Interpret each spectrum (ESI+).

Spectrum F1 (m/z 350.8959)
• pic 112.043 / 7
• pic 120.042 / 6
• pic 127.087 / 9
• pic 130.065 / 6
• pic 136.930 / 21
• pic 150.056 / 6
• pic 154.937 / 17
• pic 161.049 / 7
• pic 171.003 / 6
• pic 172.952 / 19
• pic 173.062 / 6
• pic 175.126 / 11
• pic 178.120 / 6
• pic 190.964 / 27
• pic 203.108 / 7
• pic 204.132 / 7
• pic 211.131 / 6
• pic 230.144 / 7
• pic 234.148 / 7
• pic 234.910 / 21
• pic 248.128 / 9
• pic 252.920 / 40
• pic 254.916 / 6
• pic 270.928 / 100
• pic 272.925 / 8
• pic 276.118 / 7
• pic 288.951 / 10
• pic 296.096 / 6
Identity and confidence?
Mass differences fit HPO3 to 270.928, H3PO4 to 252.920. RT = 5.2 min

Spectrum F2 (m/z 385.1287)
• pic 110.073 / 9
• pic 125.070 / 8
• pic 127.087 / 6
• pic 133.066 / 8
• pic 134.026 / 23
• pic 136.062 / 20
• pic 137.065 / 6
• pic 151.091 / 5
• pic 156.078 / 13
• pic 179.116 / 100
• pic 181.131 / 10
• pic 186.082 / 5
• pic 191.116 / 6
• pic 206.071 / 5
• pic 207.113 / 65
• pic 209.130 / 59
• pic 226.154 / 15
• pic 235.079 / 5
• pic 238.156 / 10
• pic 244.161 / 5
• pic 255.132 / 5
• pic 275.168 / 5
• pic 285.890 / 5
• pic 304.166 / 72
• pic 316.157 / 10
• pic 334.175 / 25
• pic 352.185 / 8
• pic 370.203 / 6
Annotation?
Likely S-adenosylhomocysteine, Nc1ncnc2c1ncn2C1OC(CSCCC(N)C(=O)O)C(O)C1O (C14H20N6O5S, [M+H]+). RT = 5.3 min.
Candidates for C14H20N6O5S [M+H]+, with the chance of each: 0.70 S-adenosylhomocysteine, Nc1ncnc2c1ncn2C1OC(CSCCC(N)C(=O)O)C(O)C1O; 0.30 not listed
Peak assignments: 127.087 C6H11N2O+; 133.066 C9H9O+; 151.091 C5H15N2OS+; 207.113 C11H15N2O2+; 226.154 C11H20N3O2+; 238.156 C12H20N3O2+

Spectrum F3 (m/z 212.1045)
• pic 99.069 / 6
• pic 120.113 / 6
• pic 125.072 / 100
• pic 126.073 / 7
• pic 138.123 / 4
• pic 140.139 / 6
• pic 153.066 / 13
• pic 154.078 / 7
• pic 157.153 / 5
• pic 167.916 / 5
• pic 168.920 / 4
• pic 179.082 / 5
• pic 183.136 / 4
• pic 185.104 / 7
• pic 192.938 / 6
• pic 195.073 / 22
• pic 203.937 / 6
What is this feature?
Likely formula C9H13N3O3 ([M+H]+, ion C9H14N3O3+). This scan alone may not settle the call. RT = 5.3 min.
Peak assignments: 125.072 C6H9N2O+; 153.066 C7H9N2O2+

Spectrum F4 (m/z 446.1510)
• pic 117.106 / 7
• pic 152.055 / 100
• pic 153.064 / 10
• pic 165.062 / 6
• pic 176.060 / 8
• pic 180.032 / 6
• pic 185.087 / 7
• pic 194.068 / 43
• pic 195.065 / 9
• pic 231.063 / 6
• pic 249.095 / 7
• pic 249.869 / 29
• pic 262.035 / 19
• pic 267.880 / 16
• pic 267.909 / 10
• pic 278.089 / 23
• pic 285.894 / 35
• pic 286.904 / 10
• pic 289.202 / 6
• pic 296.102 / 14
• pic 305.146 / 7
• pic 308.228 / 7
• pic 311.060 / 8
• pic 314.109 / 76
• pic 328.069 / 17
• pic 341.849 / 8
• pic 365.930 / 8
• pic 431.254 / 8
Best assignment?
Mass differences fit C5H8O4 to 314.109. RT = 5.4 min

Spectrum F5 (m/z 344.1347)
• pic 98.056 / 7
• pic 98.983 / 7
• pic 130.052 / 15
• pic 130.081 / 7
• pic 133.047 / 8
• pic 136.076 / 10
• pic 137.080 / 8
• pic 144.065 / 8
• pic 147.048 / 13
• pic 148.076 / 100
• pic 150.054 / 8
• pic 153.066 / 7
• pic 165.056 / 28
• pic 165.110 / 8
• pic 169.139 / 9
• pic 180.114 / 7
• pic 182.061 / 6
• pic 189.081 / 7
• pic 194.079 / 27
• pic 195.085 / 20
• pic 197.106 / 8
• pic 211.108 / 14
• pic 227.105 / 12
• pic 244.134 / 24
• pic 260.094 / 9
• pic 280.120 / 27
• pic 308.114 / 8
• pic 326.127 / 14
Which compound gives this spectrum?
Tentative composition C15H22NO8+. RT = 6.1 min.
Candidates for C15H21NO8 [M+H]+, with the chance of each: 0.13 N-(1-deoxy-fructopyranos-1-yl)-tyrosine betaine, O=C(O)C(Cc1ccc(O)cc1)NCC1(O)OCC(O)C(O)C1O; 0.07 N-Fructosyl tyrosine, O=C(O)C(Cc1ccc(O)cc1)NCC1(O)OC(CO)C(O)C1O; 0.80 not listed
Peak assignments: 130.052 C5H8NO3+; 136.076 C8H10NO+; 137.080 C5H13O4+; 144.065 C6H10NO3+; 148.076 C9H10NO+; 150.054 C8H8NO2+; 165.056 C9H9O3+; 182.061 C12H8NO+; 195.085 C7H15O6+; 260.094 C14H14NO4+; 280.120 C14H18NO5+; 308.114 C15H18NO6+; 326.127 C15H20NO7+

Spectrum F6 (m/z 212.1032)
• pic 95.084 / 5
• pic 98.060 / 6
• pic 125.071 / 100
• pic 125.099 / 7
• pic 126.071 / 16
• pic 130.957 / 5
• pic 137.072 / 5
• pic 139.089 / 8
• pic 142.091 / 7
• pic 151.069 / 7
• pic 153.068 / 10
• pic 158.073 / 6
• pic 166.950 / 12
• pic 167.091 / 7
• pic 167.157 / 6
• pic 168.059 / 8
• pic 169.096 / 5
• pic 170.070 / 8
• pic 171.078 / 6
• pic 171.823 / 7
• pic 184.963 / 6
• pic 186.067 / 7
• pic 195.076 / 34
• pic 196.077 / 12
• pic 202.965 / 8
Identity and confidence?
Likely formula C9H13N3O3 ([M+H]+, ion C9H14N3O3+). RT = 6.1 min.
Peak assignments: 95.084 C7H11+; 98.060 C5H8NO+; 125.071 C6H9N2O+; 137.072 C7H9N2O+; 158.073 C9H8N3+; 169.096 C8H13N2O2+; 171.078 C7H11N2O3+; 195.076 C9H11N2O3+

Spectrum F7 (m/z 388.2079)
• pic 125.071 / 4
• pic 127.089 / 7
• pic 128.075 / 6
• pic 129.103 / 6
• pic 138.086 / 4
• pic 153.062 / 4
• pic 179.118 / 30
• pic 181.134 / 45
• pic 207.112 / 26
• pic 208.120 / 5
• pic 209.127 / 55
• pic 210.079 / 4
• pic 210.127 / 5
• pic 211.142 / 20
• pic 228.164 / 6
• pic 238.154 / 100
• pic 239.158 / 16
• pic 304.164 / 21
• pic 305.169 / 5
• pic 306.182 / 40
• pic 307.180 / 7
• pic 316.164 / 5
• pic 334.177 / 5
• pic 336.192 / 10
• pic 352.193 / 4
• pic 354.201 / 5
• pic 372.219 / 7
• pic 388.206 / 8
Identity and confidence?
Formula candidates: C17H30N3O7+, score 0.16. RT = 6.3 min

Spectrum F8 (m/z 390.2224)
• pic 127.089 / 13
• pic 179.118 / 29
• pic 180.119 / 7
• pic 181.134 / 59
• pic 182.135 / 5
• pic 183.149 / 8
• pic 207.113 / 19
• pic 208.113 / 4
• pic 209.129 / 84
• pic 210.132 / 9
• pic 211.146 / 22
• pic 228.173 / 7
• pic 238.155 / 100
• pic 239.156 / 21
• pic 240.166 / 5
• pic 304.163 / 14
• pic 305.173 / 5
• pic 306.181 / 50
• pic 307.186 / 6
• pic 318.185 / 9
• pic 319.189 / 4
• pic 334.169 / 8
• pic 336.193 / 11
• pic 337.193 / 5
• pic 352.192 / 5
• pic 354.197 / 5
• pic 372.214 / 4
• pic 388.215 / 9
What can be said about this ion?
Formula candidates: C17H32N3O7+, score 0.51. If right, neutral C17H31N3O7, [M+H]+. Under C17H32N3O7+: assigned ions: 372.214 C17H30N3O6+, 337.193 C14H29N2O7+, 336.193 C17H26N3O4+, 318.185 C17H24N3O3+, 306.181 C16H24N3O3+, 238.155 C12H20N3O2+, 209.129 C11H17N2O2+, 207.113 C11H15N2O2+, 183.149 C10H19N2O+, 181.134 C10H17N2O+, 179.118 C10H15N2O+. Mass differences fit 3 H2O to 336.193. RT = 6.4 min

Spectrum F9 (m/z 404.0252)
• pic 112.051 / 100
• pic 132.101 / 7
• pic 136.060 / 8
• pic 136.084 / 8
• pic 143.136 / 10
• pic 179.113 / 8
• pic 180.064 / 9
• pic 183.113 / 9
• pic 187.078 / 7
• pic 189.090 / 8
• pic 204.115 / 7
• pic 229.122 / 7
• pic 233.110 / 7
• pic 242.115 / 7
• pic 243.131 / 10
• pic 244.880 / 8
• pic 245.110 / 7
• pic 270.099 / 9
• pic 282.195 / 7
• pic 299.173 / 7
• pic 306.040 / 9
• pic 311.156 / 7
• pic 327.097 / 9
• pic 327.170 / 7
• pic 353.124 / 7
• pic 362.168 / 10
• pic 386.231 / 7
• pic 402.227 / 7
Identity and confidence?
Tentative composition C9H16N3O11P2+. RT = 6.4 min.
Candidates for C9H15N3O11P2 [M+H]+, with the chance of each: 0.32 Cytidine 5'-diphosphate, N=c1ccn(C2OC(COP(=O)(O)OP(=O)(O)O)C(O)C2O)c(O)n1; 0.68 not listed
Peak assignments: 132.101 C6H14NO2+; 136.060 C4H10NO4+; 180.064 C9H10NO3+; 183.113 C9H15N2O2+

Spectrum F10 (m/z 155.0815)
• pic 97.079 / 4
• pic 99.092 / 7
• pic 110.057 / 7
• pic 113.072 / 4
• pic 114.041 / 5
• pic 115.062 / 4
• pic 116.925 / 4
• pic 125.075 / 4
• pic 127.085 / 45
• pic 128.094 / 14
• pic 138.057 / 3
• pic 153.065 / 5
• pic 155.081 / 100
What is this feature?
[M+H]+ of C7H10N2O2; probably Cyclo-prolylglycine, O=C1NCC(=O)N2CCCC12 or a near isomer. Class: Carboxylic acids and derivatives. RT = 6.8 min.
Candidates for C7H10N2O2 [M+H]+, with the chance of each: 0.85 Cyclo-prolylglycine, O=C1NCC(=O)N2CCCC12; 0.04 1-prop-2-enylpiperazine-2,5-dione, C=CCN1CC(=O)NCC1=O; 0.11 not listed
Peak assignments: 99.092 C5H11N2+; 113.072 C5H9N2O+; 127.085 C6H11N2O+; 155.081 C7H11N2O2+ precursor

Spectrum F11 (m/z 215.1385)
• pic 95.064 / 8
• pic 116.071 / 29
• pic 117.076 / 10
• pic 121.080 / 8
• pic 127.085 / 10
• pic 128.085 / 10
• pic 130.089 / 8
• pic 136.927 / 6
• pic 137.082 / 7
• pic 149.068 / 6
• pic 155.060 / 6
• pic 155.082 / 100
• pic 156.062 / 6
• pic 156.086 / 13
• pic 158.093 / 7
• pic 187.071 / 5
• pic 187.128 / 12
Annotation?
Formula candidates: C10H19N2O3+, score 0.21. Low-mass fragments fit 116.071 C5H10NO2+. RT = 6.9 min

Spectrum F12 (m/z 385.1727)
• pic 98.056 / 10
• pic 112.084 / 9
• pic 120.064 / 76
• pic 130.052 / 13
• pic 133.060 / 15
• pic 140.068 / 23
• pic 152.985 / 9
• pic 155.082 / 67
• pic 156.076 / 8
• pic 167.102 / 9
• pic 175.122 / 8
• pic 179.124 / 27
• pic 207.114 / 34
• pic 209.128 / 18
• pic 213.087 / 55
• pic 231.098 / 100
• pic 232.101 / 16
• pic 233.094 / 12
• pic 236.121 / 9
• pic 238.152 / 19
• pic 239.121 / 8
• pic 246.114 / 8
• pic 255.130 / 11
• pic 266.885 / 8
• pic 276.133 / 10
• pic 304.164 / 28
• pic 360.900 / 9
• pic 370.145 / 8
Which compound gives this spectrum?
Low-mass fragments fit 120.064 C4H10NO3+. RT = 7.0 min

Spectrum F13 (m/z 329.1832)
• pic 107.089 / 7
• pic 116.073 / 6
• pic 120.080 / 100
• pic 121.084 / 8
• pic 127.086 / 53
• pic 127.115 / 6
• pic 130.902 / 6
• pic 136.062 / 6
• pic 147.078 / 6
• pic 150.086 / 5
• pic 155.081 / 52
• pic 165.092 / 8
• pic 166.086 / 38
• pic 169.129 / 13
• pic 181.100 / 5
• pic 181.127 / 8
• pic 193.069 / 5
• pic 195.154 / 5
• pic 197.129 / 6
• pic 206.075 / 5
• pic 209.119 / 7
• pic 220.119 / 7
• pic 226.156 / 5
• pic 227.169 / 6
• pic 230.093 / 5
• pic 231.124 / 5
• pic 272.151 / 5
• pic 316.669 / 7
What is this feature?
Likely formula C14H24N4O5 ([M+H]+, ion C14H25N4O5+). Class: Polypeptides. This scan alone may not settle the call. RT = 7.8 min.
Candidates for C14H24N4O5 [M+H]+, with the chance of each: 0.14 CC(C)C(NC(=O)C1CCCN1C(=O)CN)C(=O)NCC(=O)O (in silico); 0.86 not listed
Peak assignments: 120.080 C8H10N+; 127.086 C6H11N2O+; 136.062 C4H10NO4+; 147.078 C5H11N2O3+; 150.086 C4H12N3O3+; 155.081 C7H11N2O2+; 165.092 C10H13O2+; 166.086 C9H12NO2+; 197.129 C10H17N2O2+; 206.075 C6H12N3O5+; 209.119 C12H17O3+; 220.119 C9H18NO5+; 226.156 C11H20N3O2+; 230.093 C12H12N3O2+; 272.151 C13H22NO5+

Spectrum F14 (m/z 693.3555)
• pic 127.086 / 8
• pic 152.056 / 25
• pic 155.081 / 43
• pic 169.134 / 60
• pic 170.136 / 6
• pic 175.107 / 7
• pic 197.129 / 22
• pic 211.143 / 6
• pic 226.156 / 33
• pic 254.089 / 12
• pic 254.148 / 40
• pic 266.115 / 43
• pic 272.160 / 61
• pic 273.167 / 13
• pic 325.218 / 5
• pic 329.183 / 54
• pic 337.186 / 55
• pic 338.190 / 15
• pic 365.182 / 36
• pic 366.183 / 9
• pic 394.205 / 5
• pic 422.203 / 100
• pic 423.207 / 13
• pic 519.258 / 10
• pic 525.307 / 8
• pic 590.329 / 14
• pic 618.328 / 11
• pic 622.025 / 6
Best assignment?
Likely formula C31H48N8O10 ([M+H]+, ion C31H49N8O10+). RT = 9.1 min.
Peak assignments: 127.086 C6H11N2O+; 155.081 C7H11N2O2+; 169.134 C9H17N2O+; 197.129 C10H17N2O2+; 226.156 C11H20N3O2+; 590.329 C28H44N7O7+; 618.328 C29H44N7O8+

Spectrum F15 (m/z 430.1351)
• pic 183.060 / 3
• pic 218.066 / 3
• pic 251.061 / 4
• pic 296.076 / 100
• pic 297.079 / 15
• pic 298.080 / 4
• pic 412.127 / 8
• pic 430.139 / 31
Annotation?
Likely O=c1[nH]c(=O)c2nc(-c3c[nH]c4ccccc34)c(=O)n(CC(O)C(O)C(O)CO)c2[nH]1 (C19H19N5O7, [M+H]+). Class: Pteridines and derivatives. RT = 9.8 min.
Candidates for C19H19N5O7 [M+H]+, with the chance of each: 0.71 O=c1[nH]c(=O)c2nc(-c3c[nH]c4ccccc34)c(=O)n(CC(O)C(O)C(O)CO)c2[nH]1; 0.29 not listed
Peak assignments: 412.127 C19H18N5O6+; 430.139 C19H20N5O7+ precursor

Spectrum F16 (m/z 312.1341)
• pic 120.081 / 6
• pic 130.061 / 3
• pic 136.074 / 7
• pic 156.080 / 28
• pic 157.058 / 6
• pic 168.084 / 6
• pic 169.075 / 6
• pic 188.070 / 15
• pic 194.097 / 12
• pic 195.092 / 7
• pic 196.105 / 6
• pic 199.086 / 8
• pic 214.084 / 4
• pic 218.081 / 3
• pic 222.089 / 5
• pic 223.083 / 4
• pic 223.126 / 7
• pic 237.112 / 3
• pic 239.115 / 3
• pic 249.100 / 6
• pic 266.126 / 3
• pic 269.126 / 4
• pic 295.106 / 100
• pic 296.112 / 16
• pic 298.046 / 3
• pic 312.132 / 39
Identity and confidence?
Tentative composition C17H18N3O3+. RT = 10.1 min.
Peak assignments: 120.081 C8H10N+; 136.074 C3H10N3O3+; 156.080 C11H10N+; 169.075 C11H9N2+; 188.070 C11H10NO2+; 194.097 C14H12N+; 195.092 C13H11N2+; 199.086 C12H11N2O+; 222.089 C10H12N3O3+; 223.126 C15H15N2+; 249.100 C16H13N2O+; 269.126 C16H17N2O2+; 295.106 C17H15N2O3+; 312.132 C17H18N3O3+ precursor

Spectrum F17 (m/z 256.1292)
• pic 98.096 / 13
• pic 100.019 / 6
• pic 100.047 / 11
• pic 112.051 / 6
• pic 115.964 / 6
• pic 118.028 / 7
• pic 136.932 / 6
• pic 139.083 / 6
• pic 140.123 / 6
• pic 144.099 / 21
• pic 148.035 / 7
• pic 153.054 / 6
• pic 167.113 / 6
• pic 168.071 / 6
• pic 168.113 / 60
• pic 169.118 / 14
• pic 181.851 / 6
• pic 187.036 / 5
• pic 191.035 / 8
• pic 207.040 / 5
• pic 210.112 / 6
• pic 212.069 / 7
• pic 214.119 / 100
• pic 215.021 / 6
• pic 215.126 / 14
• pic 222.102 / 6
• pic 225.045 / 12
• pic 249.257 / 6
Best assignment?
Mass differences fit C2H2O to 214.119. Low-mass fragments fit 98.096 C6H12N+. RT = 10.2 min

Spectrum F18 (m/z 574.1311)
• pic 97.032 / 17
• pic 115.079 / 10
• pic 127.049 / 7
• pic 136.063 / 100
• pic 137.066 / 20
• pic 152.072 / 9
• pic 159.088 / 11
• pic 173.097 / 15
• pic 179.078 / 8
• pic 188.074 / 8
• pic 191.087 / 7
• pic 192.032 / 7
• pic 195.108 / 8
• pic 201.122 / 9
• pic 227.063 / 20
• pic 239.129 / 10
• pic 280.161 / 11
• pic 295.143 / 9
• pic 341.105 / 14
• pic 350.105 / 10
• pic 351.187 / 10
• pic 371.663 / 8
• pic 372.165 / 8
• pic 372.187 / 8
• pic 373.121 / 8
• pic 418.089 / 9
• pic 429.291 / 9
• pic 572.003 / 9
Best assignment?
Tentative composition C19H25N7O12P+. RT = 10.5 min.
Candidates for C19H24N7O12P [M+H]+, with the chance of each: 0.20 Nc1ncnc2c1ncn2C1OC(CO)C(OP(=O)(O)OCC2OC(n3ccc(=O)[nH]c3=O)C(O)C2O)C1O; 0.08 Uridylyladenosine, Nc1ncnc2c1ncn2C1OC(COP(=O)(O)OC2C(CO)OC(n3ccc(=O)[nH]c3=O)C2O)C(O)C1O; 0.72 not listed
Peak assignments: 152.072 C8H10NO2+; 159.088 C5H11N4O2+; 179.078 C4H11N4O4+; 195.108 C5H15N4O4+

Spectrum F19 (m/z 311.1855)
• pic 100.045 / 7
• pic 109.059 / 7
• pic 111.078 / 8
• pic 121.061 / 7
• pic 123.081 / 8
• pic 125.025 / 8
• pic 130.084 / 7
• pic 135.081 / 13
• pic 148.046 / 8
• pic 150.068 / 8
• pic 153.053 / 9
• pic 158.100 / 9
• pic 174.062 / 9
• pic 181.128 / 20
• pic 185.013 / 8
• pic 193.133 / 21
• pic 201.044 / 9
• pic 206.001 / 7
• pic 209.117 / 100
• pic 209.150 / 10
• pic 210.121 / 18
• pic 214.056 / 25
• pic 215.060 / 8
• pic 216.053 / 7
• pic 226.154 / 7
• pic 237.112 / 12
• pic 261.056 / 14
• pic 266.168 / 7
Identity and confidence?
Unknown. RT = 10.6 min

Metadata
Source given for the study: Colostethus panamansis
Acquired on: maXis
Medium: R2A broth
Extract: ethyl acetate
Setting: dorsal skin
Title: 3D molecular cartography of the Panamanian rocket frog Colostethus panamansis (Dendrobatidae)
Tags: Colostethus panamansis, 3D molecular cartography, skin-associated bacteria
Accession: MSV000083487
